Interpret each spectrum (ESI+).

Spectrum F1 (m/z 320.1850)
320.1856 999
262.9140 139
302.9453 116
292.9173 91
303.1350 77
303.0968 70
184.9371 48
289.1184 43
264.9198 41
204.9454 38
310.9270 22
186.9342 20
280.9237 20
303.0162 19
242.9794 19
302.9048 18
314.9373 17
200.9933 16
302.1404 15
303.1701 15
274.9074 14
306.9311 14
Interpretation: Ion formula probably C18H26NO4+. A better scan would help confirm this. It comes off at 0.7 min.

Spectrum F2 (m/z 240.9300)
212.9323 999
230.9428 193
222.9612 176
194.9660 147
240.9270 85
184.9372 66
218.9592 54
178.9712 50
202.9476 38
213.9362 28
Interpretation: Likely inorganic or metal-containing ion. (p = 0.80). It comes off at 0.7 min.

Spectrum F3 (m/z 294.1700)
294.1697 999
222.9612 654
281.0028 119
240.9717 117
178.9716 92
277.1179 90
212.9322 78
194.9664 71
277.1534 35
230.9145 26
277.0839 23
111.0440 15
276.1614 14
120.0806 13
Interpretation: Ion formula probably C16H24NO4+. The call may need more than this one scan. It comes off at 0.7 min.

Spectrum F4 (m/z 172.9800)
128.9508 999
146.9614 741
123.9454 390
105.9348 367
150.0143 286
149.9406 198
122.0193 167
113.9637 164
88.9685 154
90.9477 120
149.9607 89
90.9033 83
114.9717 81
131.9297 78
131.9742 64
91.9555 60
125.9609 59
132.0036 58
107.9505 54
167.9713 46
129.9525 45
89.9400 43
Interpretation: Likely inorganic or metal-containing ion. (p = 0.80). It comes off at 0.8 min.

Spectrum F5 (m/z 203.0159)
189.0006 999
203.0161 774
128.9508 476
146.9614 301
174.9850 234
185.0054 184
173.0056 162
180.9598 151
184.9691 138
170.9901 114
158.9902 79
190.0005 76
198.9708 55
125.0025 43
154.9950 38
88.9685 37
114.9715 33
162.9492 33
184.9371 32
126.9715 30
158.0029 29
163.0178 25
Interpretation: Probably not a sample metabolite as such: calcium adduct ion, CaC5H11N2O2S+. A better scan would help confirm this. (p = 0.78). It comes off at 0.8 min.

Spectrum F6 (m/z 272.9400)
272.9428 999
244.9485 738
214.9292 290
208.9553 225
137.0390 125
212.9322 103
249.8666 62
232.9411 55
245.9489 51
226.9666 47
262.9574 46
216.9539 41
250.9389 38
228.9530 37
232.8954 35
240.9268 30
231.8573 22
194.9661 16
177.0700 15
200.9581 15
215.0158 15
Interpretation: Likely inorganic or metal-containing ion. (p = 0.65). It comes off at 0.8 min.

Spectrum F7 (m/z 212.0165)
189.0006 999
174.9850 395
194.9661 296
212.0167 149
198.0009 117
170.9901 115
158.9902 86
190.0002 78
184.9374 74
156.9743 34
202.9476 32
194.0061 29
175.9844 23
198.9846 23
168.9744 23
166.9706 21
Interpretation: Probably not a sample metabolite as such: calcium adduct ion, CaC6H10N3OS+. (p = 0.66). It comes off at 0.8 min.

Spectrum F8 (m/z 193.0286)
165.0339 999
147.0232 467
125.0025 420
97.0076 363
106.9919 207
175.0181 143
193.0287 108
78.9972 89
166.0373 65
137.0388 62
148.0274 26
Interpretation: Neutral losses: H2O to 175.0181, CO to 165.0339, CH2O2 to 147.0232. It comes off at 0.9 min.

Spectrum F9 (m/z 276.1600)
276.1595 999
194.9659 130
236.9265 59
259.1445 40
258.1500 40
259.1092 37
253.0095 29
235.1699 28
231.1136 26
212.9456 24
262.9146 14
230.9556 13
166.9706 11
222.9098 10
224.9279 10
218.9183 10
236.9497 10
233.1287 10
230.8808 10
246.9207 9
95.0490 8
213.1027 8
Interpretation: Neutral losses: H2O to 258.1500. It comes off at 0.7 min.

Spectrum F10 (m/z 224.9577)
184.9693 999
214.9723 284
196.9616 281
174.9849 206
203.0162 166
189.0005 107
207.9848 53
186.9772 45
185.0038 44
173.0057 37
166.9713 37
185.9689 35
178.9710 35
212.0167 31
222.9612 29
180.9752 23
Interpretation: Likely inorganic or metal-containing ion. (p = 0.80). It comes off at 0.8 min.

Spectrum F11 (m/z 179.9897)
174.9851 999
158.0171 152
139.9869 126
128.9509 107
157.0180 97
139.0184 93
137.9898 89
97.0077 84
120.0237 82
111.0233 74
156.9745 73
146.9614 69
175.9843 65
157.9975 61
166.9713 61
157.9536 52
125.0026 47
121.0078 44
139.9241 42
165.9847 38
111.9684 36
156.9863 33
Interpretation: Likely inorganic or metal-containing ion. A better scan would help confirm this. (p = 0.78). It comes off at 0.8 min.

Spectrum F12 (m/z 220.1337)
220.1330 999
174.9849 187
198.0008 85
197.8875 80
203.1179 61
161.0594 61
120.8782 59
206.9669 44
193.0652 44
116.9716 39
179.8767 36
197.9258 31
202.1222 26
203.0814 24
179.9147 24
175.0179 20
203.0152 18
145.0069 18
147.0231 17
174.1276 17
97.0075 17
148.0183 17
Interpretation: Ion formula probably C13H18NO2+. A better scan would help confirm this. It comes off at 0.7 min.

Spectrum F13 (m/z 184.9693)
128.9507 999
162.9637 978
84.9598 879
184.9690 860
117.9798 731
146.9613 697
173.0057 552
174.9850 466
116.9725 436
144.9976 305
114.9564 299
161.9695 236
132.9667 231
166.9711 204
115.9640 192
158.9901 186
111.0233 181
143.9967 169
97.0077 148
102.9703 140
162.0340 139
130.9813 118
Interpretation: Likely inorganic or metal-containing ion. (p = 0.80). It comes off at 0.8 min.

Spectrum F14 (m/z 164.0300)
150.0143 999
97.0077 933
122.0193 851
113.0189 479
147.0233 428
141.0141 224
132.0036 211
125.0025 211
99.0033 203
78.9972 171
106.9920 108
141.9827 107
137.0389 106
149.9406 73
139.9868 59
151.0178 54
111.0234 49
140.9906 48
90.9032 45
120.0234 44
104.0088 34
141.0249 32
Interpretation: Neutral losses: CH4O to 132.0036, C2H2O to 122.0193. It comes off at 0.7 min.

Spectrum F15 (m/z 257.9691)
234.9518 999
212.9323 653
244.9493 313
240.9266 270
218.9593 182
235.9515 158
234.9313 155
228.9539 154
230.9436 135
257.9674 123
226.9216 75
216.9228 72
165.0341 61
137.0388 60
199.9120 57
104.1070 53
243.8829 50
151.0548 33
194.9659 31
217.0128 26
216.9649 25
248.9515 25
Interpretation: Likely inorganic or metal-containing ion. (p = 0.65). It comes off at 0.8 min.

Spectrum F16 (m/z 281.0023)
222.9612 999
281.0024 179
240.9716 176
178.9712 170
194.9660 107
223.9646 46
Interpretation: Likely inorganic or metal-containing ion. (p = 0.80). It comes off at 0.9 min.

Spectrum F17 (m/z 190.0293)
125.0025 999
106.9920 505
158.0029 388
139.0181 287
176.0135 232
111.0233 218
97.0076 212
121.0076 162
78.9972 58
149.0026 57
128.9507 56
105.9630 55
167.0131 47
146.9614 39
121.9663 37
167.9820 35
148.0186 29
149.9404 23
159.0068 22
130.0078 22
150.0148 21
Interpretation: Likely inorganic or metal-containing ion. A better scan would help confirm this. (p = 0.73). It comes off at 0.7 min.

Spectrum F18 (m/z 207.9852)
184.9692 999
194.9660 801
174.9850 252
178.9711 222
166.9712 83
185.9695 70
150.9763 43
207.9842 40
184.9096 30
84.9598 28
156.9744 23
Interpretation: Likely inorganic or metal-containing ion. (p = 0.80). It comes off at 0.8 min.

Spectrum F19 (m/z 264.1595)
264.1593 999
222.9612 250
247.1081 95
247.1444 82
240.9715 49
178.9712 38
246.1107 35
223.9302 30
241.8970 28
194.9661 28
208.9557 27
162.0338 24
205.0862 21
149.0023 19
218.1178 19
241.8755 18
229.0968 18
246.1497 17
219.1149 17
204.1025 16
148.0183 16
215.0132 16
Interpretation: The ion is C15H22NO3+. A better scan would help confirm this. It comes off at 0.7 min.

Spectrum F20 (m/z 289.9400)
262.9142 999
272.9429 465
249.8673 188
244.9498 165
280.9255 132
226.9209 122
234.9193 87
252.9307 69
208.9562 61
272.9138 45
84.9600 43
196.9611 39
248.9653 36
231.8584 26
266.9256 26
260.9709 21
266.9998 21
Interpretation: Likely inorganic or metal-containing ion. (p = 0.80). It comes off at 0.8 min.

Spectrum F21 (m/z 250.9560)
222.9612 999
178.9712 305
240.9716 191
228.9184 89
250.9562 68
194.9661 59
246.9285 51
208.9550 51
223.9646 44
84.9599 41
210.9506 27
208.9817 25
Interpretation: Likely inorganic or metal-containing ion. (p = 0.80). It comes off at 0.8 min.

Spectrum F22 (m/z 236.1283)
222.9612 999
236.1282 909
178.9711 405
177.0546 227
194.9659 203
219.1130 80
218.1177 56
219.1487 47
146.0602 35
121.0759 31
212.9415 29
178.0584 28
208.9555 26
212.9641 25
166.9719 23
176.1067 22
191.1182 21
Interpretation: Ion formula probably C13H18NO3+. A better scan would help confirm this. It comes off at 0.7 min.

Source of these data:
Source given for the study: environmental samples
MS platform: Q Exactive
Preparation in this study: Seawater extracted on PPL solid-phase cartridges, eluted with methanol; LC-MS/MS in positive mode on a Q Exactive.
Extract: PPL solid-phase extraction
Method: positive mode
Material: seawater dissolved organic matter
Study: Marine DOM Hawaii K-Bay Survey
Tags: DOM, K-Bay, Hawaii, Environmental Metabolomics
